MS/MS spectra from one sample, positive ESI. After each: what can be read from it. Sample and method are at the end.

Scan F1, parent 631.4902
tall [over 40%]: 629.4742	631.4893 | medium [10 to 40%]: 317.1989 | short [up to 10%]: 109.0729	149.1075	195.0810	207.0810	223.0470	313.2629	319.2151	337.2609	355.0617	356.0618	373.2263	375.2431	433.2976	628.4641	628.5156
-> Ranked ion formulas (unconfirmed): C34H67N2O8+ (60% of fragment height). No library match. It comes off at 450 s.

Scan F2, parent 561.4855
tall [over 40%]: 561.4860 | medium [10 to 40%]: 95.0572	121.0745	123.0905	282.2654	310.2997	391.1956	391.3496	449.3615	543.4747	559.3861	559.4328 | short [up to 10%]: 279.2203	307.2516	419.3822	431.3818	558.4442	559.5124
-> Precursor loses H2O to 543.4747. Formula: undetermined. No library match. It comes off at 439 s.

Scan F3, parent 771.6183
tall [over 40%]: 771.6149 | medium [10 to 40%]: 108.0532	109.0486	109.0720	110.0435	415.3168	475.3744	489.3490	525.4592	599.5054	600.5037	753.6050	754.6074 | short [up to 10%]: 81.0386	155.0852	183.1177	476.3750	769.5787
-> Precursor loses H2O to 753.6050. By mass alone: 155.0852 C12H11+. Formula: undetermined. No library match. It comes off at 512 s.

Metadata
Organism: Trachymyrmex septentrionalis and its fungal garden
MS platform: impact HD
Material: fungus garden
Latitude and longitude as deposited: 39.71 N, 74.56 W
Extract: dichloromethane:methanol 2:1
Chamber: top
Title: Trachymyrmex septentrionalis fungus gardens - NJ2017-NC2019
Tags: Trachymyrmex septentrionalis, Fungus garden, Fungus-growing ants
